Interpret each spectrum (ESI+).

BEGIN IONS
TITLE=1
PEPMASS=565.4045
119.086 100 C9H11+
105.070 70 C8H9+
121.102 65 C9H13+
109.102 58 C8H13+
145.101 55 C11H13+
95.086 52 C7H11+
157.101 50 C12H13+
107.086 49 C8H11+
565.406 48 C40H53O2+ precursor
133.101 47 C10H13+
81.071 44 C6H9+
299.201 44 C20H27O2+
67.055 42 C5H7+
93.070 38 C7H9+
91.055 37 C7H7+
131.086 35 C10H11+
135.117 35 C10H15+
175.148 35 C13H19+
197.133 35 C15H17+
143.085 31 C11H11+
159.117 29 C12H15+
273.187 28
171.117 28 C13H15+
69.071 28 C5H9+
183.117 27 C14H15+
169.102 25 C13H13+
79.055 25 C6H7+
147.117 24 C11H15+
142.078 21 C11H10+•
173.133 21 C13H17+
223.149 21 C17H19+
195.117 21 C15H15+
55.055 18 C4H7+
117.070 18 C9H9+
181.101 18 C14H13+
155.086 16 C12H11+
END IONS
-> [M+H]+ of C40H52O2; a weak lead is CC(C#CC1=C(C)CC(O)CC1(C)C)=CC=CC(C)=CC=CC=C(C)C=CC=C(C)C#CC1C(C)=CC(O)CC1(C)C or something close to it. Class: Prenol lipids. CE 27.5.
Possible structures (probability): violaxanthin, CC(C=CC=C(C)C=CC12OC1(C)CC(O)CC2(C)C)=CC=CC=C(C)C=CC=C(C)C=CC12OC1(C)CC(O)CC2(C)C as [M+H-2H2O]+, p=5%; CC(C#CC1=C(C)CC(O)CC1(C)C)=CC=CC(C)=CC=CC=C(C)C=CC=C(C)C#CC1C(C)=CC(O)CC1(C)C as [M+H]+, p=5%; none of these, p=90%

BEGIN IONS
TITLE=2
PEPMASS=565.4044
565.405 100 C40H53O2+ precursor
105.070 47 C8H9+
119.086 46 C9H11+
121.102 33 C9H13+
145.101 31 C11H13+
157.101 30 C12H13+
133.101 30 C10H13+
93.071 29 C7H9+
107.086 27 C8H11+
91.055 24 C7H7+
143.086 24 C11H11+
81.071 22 C6H9+
95.086 21 C7H11+
131.086 20 C10H11+
171.117 19 C13H15+
159.117 18 C12H15+
109.102 18 C8H13+
67.055 18 C5H7+
79.055 17 C6H7+
169.102 16 C13H13+
209.133 16 C16H17+
173.133 16 C13H17+
195.117 16 C15H15+
547.394 16 C40H51O+ loss of H2O
197.133 16 C15H17+
185.133 15 C14H17+
183.117 14 C14H15+
221.155 14 C14H21O2+
95.050 13 C6H7O+
167.107 12 C10H15O2+
147.117 12 C11H15+
135.117 12 C10H15+
207.117 11 C16H15+
181.101 11 C14H13+
69.071 11 C5H9+
156.093 10 C12H12+•
END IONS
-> [M+H]+ of C40H52O2; a weak lead is CC(C#CC1=C(C)CC(O)CC1(C)C)=CC=CC(C)=CC=CC=C(C)C=CC=C(C)C#CC1C(C)=CC(O)CC1(C)C or something close to it. Class: Prenol lipids. CE 27.5.
Possible structures (probability): violaxanthin, CC(C=CC=C(C)C=CC12OC1(C)CC(O)CC2(C)C)=CC=CC=C(C)C=CC=C(C)C=CC12OC1(C)CC(O)CC2(C)C as [M+H-2H2O]+, p=5%; CC(C#CC1=C(C)CC(O)CC1(C)C)=CC=CC(C)=CC=CC=C(C)C=CC=C(C)C#CC1C(C)=CC(O)CC1(C)C as [M+H]+, p=5%; none of these, p=90%

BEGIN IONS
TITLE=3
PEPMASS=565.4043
565.405 100 C40H53O2+ precursor
105.070 59 C8H9+
119.086 50 C9H11+
121.101 41 C9H13+
145.101 38 C11H13+
93.070 36 C7H9+
133.101 36 C10H13+
157.101 32 C12H13+
91.055 32 C7H7+
107.086 31 C8H11+
81.071 29 C6H9+
95.086 27 C7H11+
79.055 23 C6H7+
167.107 22 C10H15O2+
143.086 22 C11H11+
169.102 21 C13H13+
109.102 20 C8H13+
67.055 20 C5H7+
131.086 19 C10H11+
171.117 18 C13H15+
69.071 18 C5H9+
173.132 18 C13H17+
135.117 17 C10H15+
209.133 16 C16H17+
159.117 15 C12H15+
197.133 15 C15H17+
221.155 15 C14H21O2+
547.397 14
183.118 14 C14H15+
207.118 14 C16H15+
185.133 13 C14H17+
199.148 13 C15H19+
142.078 11 C11H10+•
117.070 11 C9H9+
221.133 11 C17H17+
211.148 10 C16H19+
END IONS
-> [M+H]+ of C40H52O2; a weak lead is CC(C#CC1=C(C)CC(O)CC1(C)C)=CC=CC(C)=CC=CC=C(C)C=CC=C(C)C#CC1C(C)=CC(O)CC1(C)C or something close to it. Class: Prenol lipids. CE 27.5.
Possible structures (probability): violaxanthin, CC(C=CC=C(C)C=CC12OC1(C)CC(O)CC2(C)C)=CC=CC=C(C)C=CC=C(C)C=CC12OC1(C)CC(O)CC2(C)C as [M+H-2H2O]+, p=5%; CC(C#CC1=C(C)CC(O)CC1(C)C)=CC=CC(C)=CC=CC=C(C)C=CC=C(C)C#CC1C(C)=CC(O)CC1(C)C as [M+H]+, p=5%; none of these, p=90%

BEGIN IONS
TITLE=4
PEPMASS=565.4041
565.404 100 C40H53O2+ precursor
119.086 52 C9H11+
105.070 49 C8H9+
121.102 41 C9H13+
145.101 36 C11H13+
133.101 35 C10H13+
157.101 35 C12H13+
93.071 34 C7H9+
91.055 27 C7H7+
107.086 27 C8H11+
143.086 24 C11H11+
171.117 24 C13H15+
81.071 23 C6H9+
159.117 22 C12H15+
209.133 21 C16H17+
131.086 20 C10H11+
95.086 19 C7H11+
169.101 18 C13H13+
197.132 18 C15H17+
109.102 17 C8H13+
195.117 17 C15H15+
185.133 16 C14H17+
183.117 16 C14H15+
142.078 16 C11H10+•
173.133 16 C13H17+
221.154 15 C14H21O2+
79.055 15 C6H7+
167.107 15 C10H15O2+
67.055 14 C5H7+
156.094 14 C12H12+•
135.117 13 C10H15+
147.117 13 C11H15+
547.395 13 C40H51O+ loss of H2O
181.101 12 C14H13+
207.117 12 C16H15+
211.148 12 C16H19+
END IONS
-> [M+H]+ of C40H52O2; a weak lead is CC(C#CC1=C(C)CC(O)CC1(C)C)=CC=CC(C)=CC=CC=C(C)C=CC=C(C)C#CC1C(C)=CC(O)CC1(C)C or something close to it. Class: Prenol lipids. CE 27.5.
Possible structures (probability): violaxanthin, CC(C=CC=C(C)C=CC12OC1(C)CC(O)CC2(C)C)=CC=CC=C(C)C=CC=C(C)C=CC12OC1(C)CC(O)CC2(C)C as [M+H-2H2O]+, p=5%; CC(C#CC1=C(C)CC(O)CC1(C)C)=CC=CC(C)=CC=CC=C(C)C=CC=C(C)C#CC1C(C)=CC(O)CC1(C)C as [M+H]+, p=5%; none of these, p=90%

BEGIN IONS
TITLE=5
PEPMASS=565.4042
565.404 100 C40H53O2+ precursor
105.070 56 C8H9+
119.086 53 C9H11+
221.154 35 C14H21O2+
121.101 35 C9H13+
93.070 32 C7H9+
157.101 31 C12H13+
145.101 31 C11H13+
107.086 27 C8H11+
91.055 27 C7H7+
133.101 26 C10H13+
95.086 25 C7H11+
143.086 24 C11H11+
81.071 22 C6H9+
165.091 19 C10H13O2+
159.117 18 C12H15+
171.117 18 C13H15+
209.133 17 C16H17+
131.086 17 C10H11+
142.078 16 C11H10+•
67.055 16 C5H7+
183.117 16 C14H15+
79.055 16 C6H7+
185.133 16 C14H17+
173.133 16 C13H17+
195.117 15 C15H15+
109.102 15 C8H13+
207.117 14 C16H15+
169.101 14 C13H13+
197.132 14 C15H17+
155.086 14 C12H11+
473.341 12 C33H45O2+ loss of C7H8
69.071 12 C5H9+
223.148 12 C17H19+
129.070 11 C10H9+
156.094 11 C12H12+•
END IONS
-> [M+H]+ of C40H52O2; a weak lead is CC(C#CC1=C(C)CC(O)CC1(C)C)=CC=CC(C)=CC=CC=C(C)C=CC=C(C)C#CC1C(C)=CC(O)CC1(C)C or something close to it. Class: Prenol lipids. CE 27.5.
Possible structures (probability): violaxanthin, CC(C=CC=C(C)C=CC12OC1(C)CC(O)CC2(C)C)=CC=CC=C(C)C=CC=C(C)C=CC12OC1(C)CC(O)CC2(C)C as [M+H-2H2O]+, p=5%; CC(C#CC1=C(C)CC(O)CC1(C)C)=CC=CC(C)=CC=CC=C(C)C=CC=C(C)C#CC1C(C)=CC(O)CC1(C)C as [M+H]+, p=5%; none of these, p=90%

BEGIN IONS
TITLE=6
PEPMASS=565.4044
565.405 100 C40H53O2+ precursor
119.086 59 C9H11+
105.070 54 C8H9+
121.102 47 C9H13+
133.101 39 C10H13+
93.071 38 C7H9+
145.101 37 C11H13+
157.101 36 C12H13+
81.071 32 C6H9+
91.055 31 C7H7+
107.086 31 C8H11+
143.086 30 C11H11+
95.086 27 C7H11+
171.117 26 C13H15+
131.086 25 C10H11+
169.101 23 C13H13+
67.055 22 C5H7+
159.117 21 C12H15+
79.055 21 C6H7+
173.133 20 C13H17+
221.155 19 C14H21O2+
209.132 19 C16H17+
109.102 18 C8H13+
142.078 18 C11H10+•
185.133 16 C14H17+
195.117 16 C15H15+
117.070 15 C9H9+
197.133 15 C15H17+
135.117 14 C10H15+
129.070 14 C10H9+
181.101 14 C14H13+
179.086 14 C14H11+
69.071 14 C5H9+
473.342 13 C33H45O2+ loss of C7H8
147.117 13 C11H15+
165.091 13 C10H13O2+
END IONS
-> [M+H]+ of C40H52O2; a weak lead is CC(C#CC1=C(C)CC(O)CC1(C)C)=CC=CC(C)=CC=CC=C(C)C=CC=C(C)C#CC1C(C)=CC(O)CC1(C)C or something close to it. Class: Prenol lipids. CE 27.5.
Possible structures (probability): violaxanthin, CC(C=CC=C(C)C=CC12OC1(C)CC(O)CC2(C)C)=CC=CC=C(C)C=CC=C(C)C=CC12OC1(C)CC(O)CC2(C)C as [M+H-2H2O]+, p=5%; CC(C#CC1=C(C)CC(O)CC1(C)C)=CC=CC(C)=CC=CC=C(C)C=CC=C(C)C#CC1C(C)=CC(O)CC1(C)C as [M+H]+, p=5%; none of these, p=90%

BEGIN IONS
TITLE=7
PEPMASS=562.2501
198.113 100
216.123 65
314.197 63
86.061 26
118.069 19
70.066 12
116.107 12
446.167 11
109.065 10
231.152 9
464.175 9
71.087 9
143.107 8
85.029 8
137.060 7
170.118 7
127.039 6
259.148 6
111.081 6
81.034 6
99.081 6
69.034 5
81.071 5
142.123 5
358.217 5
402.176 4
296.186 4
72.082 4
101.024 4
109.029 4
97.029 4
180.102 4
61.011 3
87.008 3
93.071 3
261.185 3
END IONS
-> Candidate ion formulas, none certain: C25H40NO13+, score 0.63. Assuming C25H40NO13+: fragments: 446.167 C19H28NO11+, 402.176 C18H28NO9+, 314.197 C16H28NO5+, 259.148 C20H19+, 216.123 C10H18NO4+, 198.113 C10H16NO3+, 170.118 C9H16NO2+, 143.107 C8H15O2+, 137.060 C8H9O2+, 127.039 C6H7O3+, 111.081 C7H11O+, 109.065 C7H9O+, 99.081 C6H11O+, 85.029 C4H5O2+, 81.071 C6H9+, 81.034 C5H5O+, 71.087 C5H11+, 69.034 C4H5O+. CE 27.5.

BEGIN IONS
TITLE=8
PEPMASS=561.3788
543.369 100 C33H51O6+ loss of H2O
81.071 88 C6H9+
67.055 79 C5H7+
561.379 77 C33H53O7+ precursor
79.055 63 C6H7+
93.070 62 C7H9+
105.070 58 C8H9+
91.055 52 C7H7+
95.086 49 C7H11+
107.086 49 C8H11+
55.055 44 C4H7+
119.086 43 C9H11+
131.086 41 C10H11+
145.101 35 C11H13+
227.128 35 C12H19O4+
109.102 35 C8H13+
97.102 32 C7H13+
125.096 32 C8H13O+
133.101 29 C10H13+
83.086 27 C6H11+
135.117 27 C10H15+
121.102 25 C9H13+
159.117 24 C12H15+
69.071 24 C5H9+
147.117 21 C11H15+
117.070 21 C9H9+
299.237 21
451.324 20
173.132 18 C13H17+
525.357 18 C33H49O5+ loss of 2 H2O
83.050 18 C5H7O+
469.332 18 C30H45O4+ loss of C3H8O3
143.086 17 C11H11+
157.101 16 C12H13+
129.070 16 C10H9+
283.154 16 C15H23O5+
END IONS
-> C33H53O7+; most likely C33H52O7 as [M+H]+. No structure assigned. CE 27.5.

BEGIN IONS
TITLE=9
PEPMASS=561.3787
543.369 100 C33H51O6+ loss of H2O
81.071 86 C6H9+
67.055 81 C5H7+
561.380 72 C33H53O7+ precursor
93.070 64 C7H9+
79.055 58 C6H7+
95.086 48 C7H11+
105.070 46 C8H9+
107.086 43 C8H11+
227.128 42 C12H19O4+
55.055 42 C4H7+
91.055 41 C7H7+
119.086 39 C9H11+
131.086 37 C10H11+
97.102 35 C7H13+
145.101 34 C11H13+
109.102 28 C8H13+
83.086 28 C6H11+
117.070 27 C9H9+
133.101 26 C10H13+
69.071 26 C5H9+
121.102 26 C9H13+
135.117 22 C10H15+
125.096 21 C8H13O+
525.357 20
283.153 19
163.112 19 C11H15O+
159.116 18 C12H15+
147.117 18 C11H15+
95.050 17 C6H7O+
469.331 16 C30H45O4+ loss of C3H8O3
173.133 16 C13H17+
83.050 16 C5H7O+
261.221 16 C18H29O+
299.235 16
317.248 15 C21H33O2+
END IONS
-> C33H53O7+; most likely C33H52O7 as [M+H]+. No structure assigned. CE 27.5.

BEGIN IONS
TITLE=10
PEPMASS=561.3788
543.368 100 C33H51O6+ loss of H2O
67.055 88 C5H7+
81.071 80 C6H9+
93.070 64 C7H9+
79.055 62 C6H7+
91.055 58 C7H7+
95.086 55 C7H11+
105.070 55 C8H9+
55.055 51 C4H7+
107.086 44 C8H11+
227.128 44 C12H19O4+
131.086 39 C10H11+
119.086 38 C9H11+
145.101 35 C11H13+
97.102 32 C7H13+
125.097 28 C8H13O+
109.102 27 C8H13+
133.102 26 C10H13+
309.204 26
121.101 26 C9H13+
69.071 25 C5H9+
83.086 25 C6H11+
299.236 25
135.117 24 C10H15+
83.050 23 C5H7O+
159.117 22 C12H15+
117.070 21 C9H9+
283.155 21 C15H23O5+
143.086 19 C11H11+
147.117 19 C11H15+
189.112 18 C9H17O4+
525.355 18
95.050 18 C6H7O+
469.333 17 C30H45O4+ loss of C3H8O3
163.112 16 C11H15O+
81.034 16 C5H5O+
END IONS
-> C33H53O7+; most likely C33H52O7 as [M+H]+. No structure assigned. CE 27.5.

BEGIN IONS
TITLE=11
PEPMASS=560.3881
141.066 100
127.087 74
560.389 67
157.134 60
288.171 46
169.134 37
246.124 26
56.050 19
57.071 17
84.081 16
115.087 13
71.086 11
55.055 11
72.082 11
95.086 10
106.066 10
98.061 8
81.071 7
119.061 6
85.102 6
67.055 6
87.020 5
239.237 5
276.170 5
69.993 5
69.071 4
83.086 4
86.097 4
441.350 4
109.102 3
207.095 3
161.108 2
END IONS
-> Small ions: 169.134 C9H17N2O+, 157.134 C8H17N2O+, 141.066 C6H9N2O2+, 127.087 C6H11N2O+, 119.061 C7H7N2+, 115.087 C5H11N2O+, 106.066 C7H8N+, 98.061 C5H8NO+. CE 27.5.

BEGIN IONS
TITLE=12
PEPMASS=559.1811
137.060 100 C8H9O2+
85.029 98 C4H5O2+
161.060 82 C10H9O2+
127.039 68 C6H7O3+
81.034 54 C5H5O+
109.029 52 C6H5O2+
69.034 50 C4H5O+
105.070 44 C8H9+
87.008 44 C3H3O3+
311.128 43 C19H19O4+
175.075 36 C11H11O2+
133.029 36 C8H5O2+
97.029 33 C5H5O2+
191.070 31 C11H11O3+
133.065 30 C9H9O+
187.075 25 C12H11O2+
131.049 23 C9H7O+
163.075 23 C10H11O2+
105.019 20 C3H5O4+
159.029 20 C6H7O5+
279.101 18
103.055 18 C8H7+
277.086 16 C18H13O3+
99.044 16 C5H7O2+
55.019 16 C3H3O+
559.178 16 C28H31O12+ precursor
229.086 16 C14H13O3+
115.054 15 C9H7+
297.113 15 C18H17O4+
219.080 15 C16H11O+
145.050 14 C6H9O4+
151.039 14 C8H7O3+
323.127 14
73.029 13 C3H5O2+
53.039 13 C4H5+
203.070 13 C12H11O3+
END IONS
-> Ion formula probably C28H31O12+. CE 27.5.

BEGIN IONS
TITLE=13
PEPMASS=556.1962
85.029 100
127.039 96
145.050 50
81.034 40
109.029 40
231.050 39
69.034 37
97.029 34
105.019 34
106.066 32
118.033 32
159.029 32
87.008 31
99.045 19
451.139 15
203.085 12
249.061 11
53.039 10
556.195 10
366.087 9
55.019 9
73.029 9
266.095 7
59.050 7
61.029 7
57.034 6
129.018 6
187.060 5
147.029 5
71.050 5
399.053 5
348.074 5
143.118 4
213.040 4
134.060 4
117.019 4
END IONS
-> Candidate ion formulas, none certain: C32H30NO8+, score 0.50; C24H34N3O10S+, score 0.25. If right, neutral C32H29NO8, [M+H]+. Assuming C32H30NO8+: fragments: 451.139 C25H23O8+, 249.061 C9H13O8+, 231.050 C9H11O7+, 213.040 C9H9O6+, 203.085 C16H11+, 187.060 C8H11O5+, 159.029 C6H7O5+, 147.029 C5H7O5+, 145.050 C6H9O4+, 134.060 C8H8NO+, 129.018 C5H5O4+, 127.039 C6H7O3+, 109.029 C6H5O2+, 106.066 C7H8N+, 105.019 C3H5O4+, 99.045 C5H7O2+, 97.029 C5H5O2+, 87.008 C3H3O3+, 85.029 C4H5O2+, 81.034 C5H5O+, 73.029 C3H5O2+, 71.050 C4H7O+, 69.034 C4H5O+, 61.029 C2H5O2+, 59.050 C3H7O+, 57.034 C3H5O+, 55.019 C3H3O+, 53.039 C4H5+. CE 27.5.

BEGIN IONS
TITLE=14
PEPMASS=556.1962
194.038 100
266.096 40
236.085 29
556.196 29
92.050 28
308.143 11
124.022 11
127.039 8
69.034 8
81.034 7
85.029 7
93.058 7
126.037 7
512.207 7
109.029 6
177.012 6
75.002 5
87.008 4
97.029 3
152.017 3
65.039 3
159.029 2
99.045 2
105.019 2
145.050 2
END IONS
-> Small ions: 127.039 C6H7O3+, 109.029 C6H5O2+, 92.050 C6H6N+, 85.029 C4H5O2+, 81.034 C5H5O+. Candidate ion formulas, none certain: C24H34N3O10S+, score 0.24. CE 27.5.

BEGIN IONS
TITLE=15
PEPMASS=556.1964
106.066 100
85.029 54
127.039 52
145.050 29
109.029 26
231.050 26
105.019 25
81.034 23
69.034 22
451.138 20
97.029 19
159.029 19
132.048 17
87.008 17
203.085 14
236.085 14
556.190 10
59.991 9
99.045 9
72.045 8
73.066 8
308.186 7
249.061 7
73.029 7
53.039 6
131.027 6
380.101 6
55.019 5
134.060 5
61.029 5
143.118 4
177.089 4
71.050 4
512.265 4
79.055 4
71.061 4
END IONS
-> Small ions: 145.050 C6H9O4+, 127.039 C6H7O3+, 109.029 C6H5O2+, 106.066 C7H8N+, 105.019 C3H5O4+, 99.045 C5H7O2+, 97.029 C5H5O2+, 87.008 C3H3O3+, 85.029 C4H5O2+, 81.034 C5H5O+. Candidate ion formulas, none certain: C24H34N3O10S+, score 0.19. CE 27.5.

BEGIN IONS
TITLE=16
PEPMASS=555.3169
81.071 100 C6H9+
109.102 92 C8H13+
95.086 92 C7H11+
85.029 82 C4H5O2+
127.039 61 C6H7O3+
81.034 61 C5H5O+
121.102 61 C9H13+
93.071 55 C7H9+
85.066 53 C5H9O+
69.034 52 C4H5O+
289.253 51 C20H33O+
107.086 46 C8H11+
67.055 46 C5H7+
105.070 39 C8H9+
109.029 39 C6H5O2+
69.071 38 C5H9+
119.086 34 C9H11+
133.101 33 C10H13+
149.133 31 C11H17+
135.117 30 C10H15+
79.055 30 C6H7+
91.055 29 C7H7+
123.117 29 C9H15+
55.055 28 C4H7+
87.008 28 C3H3O3+
111.045 28 C6H7O2+
97.029 27 C5H5O2+
307.263 24 C20H35O2+
105.019 23 C3H5O4+
271.243 23 C20H31+
83.086 22 C6H11+
159.117 20 C12H15+
106.066 20
147.117 19 C11H15+
161.133 19 C12H17+
145.101 19 C11H13+
END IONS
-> C29H47O10+; most likely C29H46O10 as [M+H]+. No structure assigned. Class: Prenol lipids. CE 27.5.

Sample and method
Study organism: Adiantum capillus-veneris
Mass spectrometer: Q Exactive
Study: Reference metabolome of Adiantum capillus-veneris, several tissues, redundant spectra removed
